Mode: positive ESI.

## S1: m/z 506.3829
280.1537	999	C15H22NO4+
158.0446	844	C6H8NO4+
123.1165	831	C9H15+
262.1433	508	C15H20NO3+
244.1329	487	C15H18NO2+
114.0548	454	C5H8NO2+
170.0809	441	C8H12NO3+
206.1171	230	C12H16NO2+
234.1483	176	C14H20NO2+
291.3038	176	C21H39+
506.3840	162	C30H52NO5+ precursor
149.0956	162	C10H13O+
208.0961	131	C11H14NO3+
95.0854	128	C7H11+
109.1010	125	C8H13+
121.1010	117	C9H13+
81.0698	99	C6H9+
470.3613	92	C30H48NO3+ (2 H2O lost)
292.1904	91	C17H26NO3+
488.3720	89	C30H50NO4+ (H2O lost)
274.1787	80	C17H24NO2+
452.3509	77	C30H46NO2+ (3 H2O lost)
97.1008	75	C7H13+
93.0697	73	C7H9+
152.0703	62	C8H10NO2+
126.0547	59	C6H8NO2+
111.1168	58	C8H15+
83.0857	56	C6H11+
265.2516	54	C18H33O+
180.1014	49	C10H14NO2+
301.2895	31
204.1020	31
166.0856	28
224.1281	27
119.0853	26
187.1117	24
Annotation: Best ion formula, uncertain: C30H52NO5+. RT = 7.4 min

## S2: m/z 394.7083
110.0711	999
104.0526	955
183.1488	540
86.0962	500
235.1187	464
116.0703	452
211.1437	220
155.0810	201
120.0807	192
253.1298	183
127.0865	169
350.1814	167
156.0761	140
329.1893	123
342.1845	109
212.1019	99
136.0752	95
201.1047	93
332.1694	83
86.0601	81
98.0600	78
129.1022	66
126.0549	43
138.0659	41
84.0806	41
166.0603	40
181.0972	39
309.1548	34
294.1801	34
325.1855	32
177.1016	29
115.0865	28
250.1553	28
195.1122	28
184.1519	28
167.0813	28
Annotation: Low-mass fragments fit 156.0761 C6H10N3O2+, 129.1022 C6H13N2O+, 120.0807 C8H10N+, 116.0703 C5H10NO2+, 86.0962 C5H12N+, 86.0601 C4H8NO+. No confident formula. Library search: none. RT = 2.1 min

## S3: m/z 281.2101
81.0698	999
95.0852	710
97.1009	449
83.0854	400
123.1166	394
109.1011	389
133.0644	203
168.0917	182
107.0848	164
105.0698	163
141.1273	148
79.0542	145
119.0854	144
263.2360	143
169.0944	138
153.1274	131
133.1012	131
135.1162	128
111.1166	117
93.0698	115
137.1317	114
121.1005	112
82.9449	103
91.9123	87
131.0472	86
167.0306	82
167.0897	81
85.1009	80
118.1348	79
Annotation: Ranked ion formulas (unconfirmed): C17H29O3+ 0.74. Assuming C17H29O3+: fragment formulas: 153.1274 C10H17O+, 141.1273 C9H17O+, 137.1317 C10H17+, 135.1162 C10H15+, 133.1012 C10H13+, 133.0644 C9H9O+, 123.1166 C9H15+, 121.1005 C9H13+, 119.0854 C9H11+, 111.1166 C8H15+, 109.1011 C8H13+, 107.0848 C8H11+, 105.0698 C8H9+, 97.1009 C7H13+, 95.0852 C7H11+, 93.0698 C7H9+, 85.1009 C6H13+, 83.0854 C6H11+, 81.0698 C6H9+, 79.0542 C6H7+. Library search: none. RT = 6.3 min

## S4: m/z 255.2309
191.0851	999
219.2109	418	C16H27+ (2 H2O lost)
214.2161	410
81.0699	376	C6H9+
97.1012	363	C7H13+
95.0855	356	C7H11+
83.0856	355	C6H11+
135.1165	330	C10H15+
121.1010	299	C9H13+
107.0853	280	C8H11+
109.1010	264	C8H13+
149.1319	247
163.1483	217
139.1116	178	C9H15O+
93.0697	177	C7H9+
237.2195	171	C16H29O+ (H2O lost)
111.0803	162	C7H11O+
85.1011	147	C6H13+
97.0647	146	C6H9O+
125.0960	123	C8H13O+
167.1423	112	C11H19O+ (C5H12O lost)
123.1166	109	C9H15+
153.1271	106	C10H17O+
137.1324	54	C10H17+
129.0908	47	C7H13O2+
195.1373	47
79.0544	38
255.2309	37	C16H31O2+ precursor
115.0747	37
83.0489	32
111.1166	32
99.0805	30
113.0959	28
244.8597	25
195.1751	25
92.0158	21
Annotation: Composition C16H31O2+; not identified further. Likely class: Fatty Acyls. RT = 5.0 min

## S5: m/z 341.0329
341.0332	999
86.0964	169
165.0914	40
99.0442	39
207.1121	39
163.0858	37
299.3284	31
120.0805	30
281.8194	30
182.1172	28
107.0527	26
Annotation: Low-mass fragments fit 120.0805 C8H10N+, 99.0442 C5H7O2+, 86.0964 C5H12N+. No confident formula. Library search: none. RT = 3.0 min

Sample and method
Sample origin: Homo sapiens
MS platform: Q Exactive
Sample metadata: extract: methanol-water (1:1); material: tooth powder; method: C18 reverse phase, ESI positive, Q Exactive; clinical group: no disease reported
Dataset: phase2 1000 teeth
